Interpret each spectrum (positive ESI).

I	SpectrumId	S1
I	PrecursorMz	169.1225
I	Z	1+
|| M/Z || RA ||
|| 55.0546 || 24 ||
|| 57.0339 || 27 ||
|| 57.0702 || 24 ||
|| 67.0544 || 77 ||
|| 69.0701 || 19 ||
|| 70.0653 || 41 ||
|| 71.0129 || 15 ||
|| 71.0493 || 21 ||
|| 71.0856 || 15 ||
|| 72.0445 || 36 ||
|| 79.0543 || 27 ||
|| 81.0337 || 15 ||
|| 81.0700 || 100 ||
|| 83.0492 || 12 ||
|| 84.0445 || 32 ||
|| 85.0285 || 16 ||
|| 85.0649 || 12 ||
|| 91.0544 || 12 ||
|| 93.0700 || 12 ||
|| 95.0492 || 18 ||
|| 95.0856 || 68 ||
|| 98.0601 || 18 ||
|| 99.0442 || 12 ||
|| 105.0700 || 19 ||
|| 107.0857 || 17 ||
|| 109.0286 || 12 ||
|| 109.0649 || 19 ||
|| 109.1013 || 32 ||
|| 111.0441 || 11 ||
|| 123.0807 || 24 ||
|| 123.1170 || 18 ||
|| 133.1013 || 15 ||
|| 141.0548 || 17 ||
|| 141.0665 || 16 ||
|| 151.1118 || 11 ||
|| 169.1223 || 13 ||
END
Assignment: Neutral losses: 2 H2O to 133.1013, CH2O2 to 123.1170, C2H6O to 123.0807, C2H4O2 to 109.1013. Low-mass fragments fit 151.1118 C10H15O+, 123.1170 C9H15+, 123.0807 C8H11O+, 111.0441 C6H7O2+, 109.1013 C8H13+, 109.0649 C7H9O+, 107.0857 C8H11+, 99.0442 C5H7O2+, 98.0601 C5H8NO+, 95.0856 C7H11+, 95.0492 C6H7O+, 93.0700 C7H9+, 85.0649 C5H9O+, 85.0285 C4H5O2+, 83.0492 C5H7O+, 81.0700 C6H9+, 81.0337 C5H5O+, 79.0543 C6H7+, 71.0856 C5H11+, 71.0493 C4H7O+, 71.0129 C3H3O2+, 69.0701 C5H9+, 67.0544 C5H7+, 57.0702 C4H9+, 57.0339 C3H5O+, 55.0546 C4H7+. Formula: undetermined. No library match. Retention time: 11 s.

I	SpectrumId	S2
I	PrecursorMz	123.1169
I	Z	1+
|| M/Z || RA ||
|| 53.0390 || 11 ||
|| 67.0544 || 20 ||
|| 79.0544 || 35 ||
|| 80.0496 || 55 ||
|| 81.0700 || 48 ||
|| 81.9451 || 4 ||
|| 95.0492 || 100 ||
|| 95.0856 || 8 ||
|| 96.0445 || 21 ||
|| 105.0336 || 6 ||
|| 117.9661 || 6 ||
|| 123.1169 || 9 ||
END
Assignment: The ion is C9H15+. Retention time: 13 s.

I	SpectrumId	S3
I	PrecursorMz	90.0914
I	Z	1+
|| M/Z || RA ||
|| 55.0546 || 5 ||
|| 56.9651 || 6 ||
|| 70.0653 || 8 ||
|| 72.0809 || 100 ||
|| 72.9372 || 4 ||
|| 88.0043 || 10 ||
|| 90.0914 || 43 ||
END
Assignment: [M+H]+ of C4H11NO, probably Dimethylethanolamine, CN(C)CCO. Class: Organonitrogen compounds. Confidence 0.74. Retention time: 13 s.
Possible structures for C4H11NO [M+H]+ (probability): Dimethylethanolamine, CN(C)CCO (74%); 1-(dimethylamino)ethanol, CC(O)N(C)C (4%); 1-(methylamino)propan-2-ol, CNCC(C)O (3%); not listed (19%)
Annotated peaks: 55.0546: C4H7+ (loss of H2O + NH3); 72.0809: C4H10N+ (loss of H2O); 90.0914: precursor

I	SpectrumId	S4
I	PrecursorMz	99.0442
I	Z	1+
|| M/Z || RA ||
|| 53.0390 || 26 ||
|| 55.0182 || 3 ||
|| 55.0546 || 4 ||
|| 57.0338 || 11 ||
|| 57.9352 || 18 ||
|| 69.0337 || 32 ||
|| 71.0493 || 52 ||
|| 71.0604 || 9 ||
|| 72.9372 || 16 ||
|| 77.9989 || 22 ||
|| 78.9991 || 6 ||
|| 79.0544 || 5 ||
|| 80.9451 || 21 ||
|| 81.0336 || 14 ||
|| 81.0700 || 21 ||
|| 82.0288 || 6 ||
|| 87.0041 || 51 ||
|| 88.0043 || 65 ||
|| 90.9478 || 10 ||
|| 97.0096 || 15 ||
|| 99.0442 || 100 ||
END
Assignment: Best ion formula, uncertain: C5H7O2+. Retention time: 14 s.

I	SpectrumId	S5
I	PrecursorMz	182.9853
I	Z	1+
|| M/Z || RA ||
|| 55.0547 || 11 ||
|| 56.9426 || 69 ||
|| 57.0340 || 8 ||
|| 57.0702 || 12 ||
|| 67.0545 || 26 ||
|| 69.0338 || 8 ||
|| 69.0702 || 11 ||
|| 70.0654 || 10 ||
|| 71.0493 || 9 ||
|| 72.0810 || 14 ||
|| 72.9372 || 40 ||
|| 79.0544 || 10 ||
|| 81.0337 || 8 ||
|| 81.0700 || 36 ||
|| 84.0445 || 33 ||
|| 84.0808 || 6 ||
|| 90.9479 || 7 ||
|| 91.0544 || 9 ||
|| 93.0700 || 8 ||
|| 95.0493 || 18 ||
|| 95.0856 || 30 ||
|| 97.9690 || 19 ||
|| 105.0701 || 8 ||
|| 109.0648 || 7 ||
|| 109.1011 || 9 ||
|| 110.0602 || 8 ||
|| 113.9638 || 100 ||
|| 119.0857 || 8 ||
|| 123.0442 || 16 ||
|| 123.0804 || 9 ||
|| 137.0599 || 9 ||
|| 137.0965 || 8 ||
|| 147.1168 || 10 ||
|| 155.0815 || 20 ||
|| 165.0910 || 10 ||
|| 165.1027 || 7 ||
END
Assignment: Probably not a sample metabolite as such: iron adduct ion, FeC5H7N2O2+. This scan alone may not settle the call. Confidence 0.90. Retention time: 14 s.

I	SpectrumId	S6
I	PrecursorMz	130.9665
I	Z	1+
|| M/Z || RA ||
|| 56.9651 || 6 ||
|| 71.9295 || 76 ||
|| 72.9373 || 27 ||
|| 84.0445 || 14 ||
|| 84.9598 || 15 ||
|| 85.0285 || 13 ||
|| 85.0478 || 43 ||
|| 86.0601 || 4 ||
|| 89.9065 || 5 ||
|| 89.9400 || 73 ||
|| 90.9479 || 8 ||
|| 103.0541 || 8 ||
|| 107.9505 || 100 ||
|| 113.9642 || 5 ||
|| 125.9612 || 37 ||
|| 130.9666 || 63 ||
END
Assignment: Likely inorganic or metal-containing ion. Confidence 0.80. Retention time: 15 s.

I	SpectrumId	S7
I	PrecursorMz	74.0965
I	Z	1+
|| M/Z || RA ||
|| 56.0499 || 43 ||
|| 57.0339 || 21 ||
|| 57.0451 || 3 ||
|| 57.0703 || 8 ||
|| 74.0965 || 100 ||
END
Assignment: Best ion formula, uncertain: C4H12N+. Retention time: 15 s.

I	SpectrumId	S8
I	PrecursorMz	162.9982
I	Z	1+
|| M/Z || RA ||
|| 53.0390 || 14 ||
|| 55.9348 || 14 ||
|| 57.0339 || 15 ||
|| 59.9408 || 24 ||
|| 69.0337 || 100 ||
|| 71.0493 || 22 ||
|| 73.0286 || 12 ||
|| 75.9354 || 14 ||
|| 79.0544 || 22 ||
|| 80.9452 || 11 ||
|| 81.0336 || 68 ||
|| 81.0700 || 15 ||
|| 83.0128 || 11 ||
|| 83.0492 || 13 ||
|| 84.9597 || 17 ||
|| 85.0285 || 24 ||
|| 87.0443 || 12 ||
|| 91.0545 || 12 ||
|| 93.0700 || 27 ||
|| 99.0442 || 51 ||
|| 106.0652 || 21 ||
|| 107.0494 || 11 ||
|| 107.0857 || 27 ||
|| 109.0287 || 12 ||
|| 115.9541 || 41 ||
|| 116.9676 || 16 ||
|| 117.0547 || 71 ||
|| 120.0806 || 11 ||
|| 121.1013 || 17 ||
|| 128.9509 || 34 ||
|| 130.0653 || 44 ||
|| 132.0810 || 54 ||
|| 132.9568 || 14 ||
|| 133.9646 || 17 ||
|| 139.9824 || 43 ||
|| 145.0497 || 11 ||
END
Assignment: Likely inorganic or metal-containing ion. This scan alone may not settle the call. Confidence 0.78. Retention time: 15 s.

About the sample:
Instrument: Q Exactive
This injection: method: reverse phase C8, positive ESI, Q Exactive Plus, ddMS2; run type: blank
Data set: Mice GIMap Large-Intestine Positive
Accession: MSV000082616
